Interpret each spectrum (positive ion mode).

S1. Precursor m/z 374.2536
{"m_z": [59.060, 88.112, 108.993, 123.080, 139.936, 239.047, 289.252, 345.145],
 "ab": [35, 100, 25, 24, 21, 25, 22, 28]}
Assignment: Ion formula probably C19H36NO6+. A better scan would help confirm this. The spectrum may be mixed. Observed at 15.6 min. CE 30.

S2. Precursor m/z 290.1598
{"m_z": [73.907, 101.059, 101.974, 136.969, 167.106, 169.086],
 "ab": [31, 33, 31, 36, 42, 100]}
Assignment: C13H24NO6+; most likely C13H20O6 as [M+NH4]+. No structure assigned. A better scan would help confirm this. The spectrum may be mixed. Observed at 15.6 min. CE 30.
Peaks: 169.086 C9H13O3+ loss of C4H11NO3; 167.106 C10H15O2+ loss of C3H9NO4; 101.059 C5H9O2+ loss of C8H15NO4

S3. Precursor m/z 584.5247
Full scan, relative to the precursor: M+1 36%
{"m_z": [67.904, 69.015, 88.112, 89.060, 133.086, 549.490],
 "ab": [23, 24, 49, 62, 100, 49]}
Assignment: Ion formula probably C35H70NO5+. Class: Glycerolipids. Observed at 15.6 min. CE 30.

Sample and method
Source: Caenorhabditis elegans
MS platform: Thermo Orbitrap ID-X Tribrid
Genotype: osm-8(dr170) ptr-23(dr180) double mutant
Medium: NGM plates with OP50, 51 mM NaCl
Material: whole worms (day 1 adults)
Time: day 1 adult
Method: positive mode lipidomics, C18
Sample metadata: sample source: C.Elegans tissue
Project: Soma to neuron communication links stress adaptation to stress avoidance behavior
